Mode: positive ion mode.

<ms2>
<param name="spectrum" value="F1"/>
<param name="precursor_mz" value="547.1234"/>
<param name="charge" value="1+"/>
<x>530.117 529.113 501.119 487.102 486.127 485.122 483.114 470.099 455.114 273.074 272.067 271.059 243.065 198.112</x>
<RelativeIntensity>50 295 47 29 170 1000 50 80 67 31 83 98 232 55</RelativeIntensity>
<ion>"" "C29H21O10+ (H2O lost)" "" "" "" "C28H21O8+ (CH2O3 lost)" "" "" "" "" "" "C15H11O5+" "C14H11O4+" ""</ion>
</ms2>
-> C29H23O11+; most likely C29H22O11 as [M+H]+. No structure assigned. RT = 5.1 min

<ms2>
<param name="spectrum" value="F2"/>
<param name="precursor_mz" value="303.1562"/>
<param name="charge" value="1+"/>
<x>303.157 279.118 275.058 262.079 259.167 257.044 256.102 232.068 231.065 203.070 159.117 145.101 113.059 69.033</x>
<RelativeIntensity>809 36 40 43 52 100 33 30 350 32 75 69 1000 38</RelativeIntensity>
<ion>"C16H24NaO4+ (precursor)" "" "" "" "C15H24NaO2+ (CO2 lost)" "" "" "" "" "" "C12H15+ (C4H9NaO4 lost)" "C11H13+ (C5H11NaO4 lost)" "C6H9O2+ (C10H15NaO2 lost)" ""</ion>
</ms2>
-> Tentatively CC1CCCC=CC2CC(O)CC2C(O)C=CC(=O)O1 (C16H24O4, [M+Na]+). RT = 5.2 min.
Ranked candidates for C16H24O4 [M+Na]+: CC1CCCC=CC2CC(O)CC2C(O)C=CC(=O)O1: 70%; CC1CCC2C(C)C(=O)OC34CC23C1CCC(C)(O)O4: 7%; other: 23%

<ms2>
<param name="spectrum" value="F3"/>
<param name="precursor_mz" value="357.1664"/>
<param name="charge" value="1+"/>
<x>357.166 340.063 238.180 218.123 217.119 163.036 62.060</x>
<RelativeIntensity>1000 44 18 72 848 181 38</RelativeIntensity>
<ion>"C19H26NaO5+ (precursor)" "" "" "" "C12H18NaO2+ (C7H8O3 lost)" "C7H8NaO3+ (C12H18O2 lost)" ""</ion>
</ms2>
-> C19H26NaO5+; most likely C19H26O5 as [M+Na]+. No structure assigned. RT = 5.2 min

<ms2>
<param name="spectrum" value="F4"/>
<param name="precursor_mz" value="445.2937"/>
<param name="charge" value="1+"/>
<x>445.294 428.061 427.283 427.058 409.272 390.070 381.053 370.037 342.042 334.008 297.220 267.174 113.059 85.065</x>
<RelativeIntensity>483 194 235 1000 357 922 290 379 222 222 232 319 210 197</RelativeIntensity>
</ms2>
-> C27H41O5+; most likely C27H40O5 as [M+H]+. No structure assigned. RT = 5.2 min

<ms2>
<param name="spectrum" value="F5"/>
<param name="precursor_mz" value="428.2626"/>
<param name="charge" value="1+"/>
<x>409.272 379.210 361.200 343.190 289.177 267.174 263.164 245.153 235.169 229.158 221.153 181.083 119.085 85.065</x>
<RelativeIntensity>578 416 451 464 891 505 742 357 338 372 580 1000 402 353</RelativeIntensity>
<ion>"" "C21H31O6+ (CH7NO lost)" "C21H29O5+ (CH9NO2 lost)" "C21H27O4+ (CH11NO3 lost)" "" "C19H23O+ (C3H15NO6 lost)" "C16H23O3+ (C6H15NO4 lost)" "" "C15H23O2+ (C7H15NO5 lost)" "C16H21O+ (C6H17NO6 lost)" "C14H21O2+" "" "C9H11+" "C5H9O+"</ion>
</ms2>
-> C22H38NO7+; most likely C22H34O7 as [M+NH4]+. No structure assigned. A better scan would help confirm this. RT = 5.2 min

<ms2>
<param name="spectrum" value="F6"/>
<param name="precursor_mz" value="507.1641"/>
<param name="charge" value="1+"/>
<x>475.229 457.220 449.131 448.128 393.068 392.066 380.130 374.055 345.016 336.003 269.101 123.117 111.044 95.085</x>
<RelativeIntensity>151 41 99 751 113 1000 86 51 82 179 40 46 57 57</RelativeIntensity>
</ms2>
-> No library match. No confident formula. Low-mass fragments fit 111.044 C6H7O2+, 95.085 C7H11+. RT = 5.2 min

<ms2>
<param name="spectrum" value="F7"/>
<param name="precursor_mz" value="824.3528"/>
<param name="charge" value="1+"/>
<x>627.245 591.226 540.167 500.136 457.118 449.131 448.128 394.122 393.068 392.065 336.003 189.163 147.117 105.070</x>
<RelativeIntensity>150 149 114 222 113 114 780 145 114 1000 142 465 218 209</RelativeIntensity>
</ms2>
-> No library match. No confident formula. Low-mass fragments fit 147.117 C11H15+, 105.070 C8H9+. RT = 5.2 min

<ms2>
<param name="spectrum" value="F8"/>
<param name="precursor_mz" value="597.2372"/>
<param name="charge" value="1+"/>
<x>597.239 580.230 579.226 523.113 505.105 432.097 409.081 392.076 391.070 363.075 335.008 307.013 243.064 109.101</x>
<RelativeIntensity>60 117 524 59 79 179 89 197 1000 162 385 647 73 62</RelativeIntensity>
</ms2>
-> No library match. Formula candidates: C38H33N2O5+ 0.78; C30H37N4O7S+ 0.08. If right, neutral C38H32N2O5, [M+H]+. If C38H33N2O5+: fragment formulas: 579.226 C38H31N2O4+, 409.081 C24H13N2O5+, 243.064 C14H11O4+, 109.101 C8H13+. Losses from the precursor: H2O to 579.226. RT = 5.3 min

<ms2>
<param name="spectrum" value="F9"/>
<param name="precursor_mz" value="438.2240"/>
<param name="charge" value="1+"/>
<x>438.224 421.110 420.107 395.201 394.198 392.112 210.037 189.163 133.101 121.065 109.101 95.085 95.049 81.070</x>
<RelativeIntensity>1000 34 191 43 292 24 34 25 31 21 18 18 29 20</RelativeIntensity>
<ion>"C24H33NNaO5+ (precursor)" "" "" "" "C22H29NNaO4+ (C2H4O lost)" "" "C7H9NNaO5+" "C14H21+" "C10H13+" "C8H9O+" "C8H13+" "C7H11+" "C6H7O+" "C6H9+"</ion>
</ms2>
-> C24H33NNaO5+; most likely C24H33NO5 as [M+Na]+. No structure assigned. RT = 5.3 min

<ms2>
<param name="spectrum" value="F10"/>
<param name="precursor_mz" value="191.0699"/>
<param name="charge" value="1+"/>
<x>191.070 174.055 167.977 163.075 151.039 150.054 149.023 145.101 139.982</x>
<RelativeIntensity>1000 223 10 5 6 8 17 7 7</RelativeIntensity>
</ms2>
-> The ion is C11H11O3+. A better scan would help confirm this. RT = 5.3 min

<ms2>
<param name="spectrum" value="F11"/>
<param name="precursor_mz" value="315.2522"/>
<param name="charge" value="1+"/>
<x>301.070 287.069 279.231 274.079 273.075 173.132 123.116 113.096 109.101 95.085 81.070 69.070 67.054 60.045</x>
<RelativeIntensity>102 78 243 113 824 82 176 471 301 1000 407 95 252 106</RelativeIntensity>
<ion>"" "" "C18H31O2+ (2 H2O lost)" "" "" "C13H17+ (C5H18O4 lost)" "C9H15+ (C9H20O4 lost)" "C7H13O+" "C8H13+" "C7H11+" "C6H9+" "C5H9+" "C5H7+" ""</ion>
</ms2>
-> C18H35O4+; most likely C18H34O4 as [M+H]+. No structure assigned. RT = 5.3 min

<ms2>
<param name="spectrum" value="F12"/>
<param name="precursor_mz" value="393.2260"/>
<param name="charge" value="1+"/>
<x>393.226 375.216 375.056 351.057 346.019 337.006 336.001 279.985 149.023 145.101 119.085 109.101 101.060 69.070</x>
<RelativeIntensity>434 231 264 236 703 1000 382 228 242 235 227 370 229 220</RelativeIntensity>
<ion>"C22H33O6+ (precursor)" "C22H31O5+ (H2O lost)" "" "" "" "" "" "" "C8H5O3+" "C11H13+" "C9H11+" "C8H13+" "C5H9O2+" "C5H9+"</ion>
</ms2>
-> C22H33O6+; most likely C22H32O6 as [M+H]+. No structure assigned. A better scan would help confirm this. RT = 5.3 min.
Ranked candidates for C22H32O6 [M+H]+: Epoxyphomalin C, C=C1C(O)C(O)C2(CC3C(C)=CCC4C(C)(C(=O)O)CCCC34C)OC2C1O: 37%; COC1CC(O)C2=C(CC3C(C(C)CCCC(C)C(=O)O)=CCC3(C)O2)C1=O (in silico): 4%; Monocycloalternarene D, COC1CC(O)C(O)=C(CC=C(C)CCC=C(C)CCC=C(C)C(=O)O)C1=O: 3%; other: 56%

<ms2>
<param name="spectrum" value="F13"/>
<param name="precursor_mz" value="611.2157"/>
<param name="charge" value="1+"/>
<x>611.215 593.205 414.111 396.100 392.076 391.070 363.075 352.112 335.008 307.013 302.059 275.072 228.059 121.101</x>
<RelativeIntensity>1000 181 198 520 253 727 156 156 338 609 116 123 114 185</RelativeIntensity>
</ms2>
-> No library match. Formula candidates: C30H35N4O8S+ 0.32. Losses from the precursor: H2O to 593.205. RT = 5.3 min

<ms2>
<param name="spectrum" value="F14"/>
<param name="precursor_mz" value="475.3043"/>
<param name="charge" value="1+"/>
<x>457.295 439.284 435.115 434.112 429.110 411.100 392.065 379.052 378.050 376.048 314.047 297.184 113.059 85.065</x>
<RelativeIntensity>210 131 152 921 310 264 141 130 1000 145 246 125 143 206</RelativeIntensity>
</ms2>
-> The ion is C28H43O6+. A better scan would help confirm this. Some main peaks are unassigned, so the spectrum may be mixed. RT = 5.3 min

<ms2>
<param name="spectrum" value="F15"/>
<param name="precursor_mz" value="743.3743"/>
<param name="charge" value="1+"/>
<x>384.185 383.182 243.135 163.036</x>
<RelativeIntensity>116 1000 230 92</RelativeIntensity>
<ion>"" "C21H28NaO5+" "C14H20NaO2+" "C7H8NaO3+"</ion>
</ms2>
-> Best ion formula, uncertain: C42H56NaO10+. Class: Naphthopyrans. RT = 5.3 min

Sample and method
Organism or sample type: Alternaria
Instrument: Q Exactive
Run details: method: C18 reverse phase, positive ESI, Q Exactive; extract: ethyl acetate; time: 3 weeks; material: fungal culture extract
Dataset: Chemical and Genetic Fungal Diversity
MassIVE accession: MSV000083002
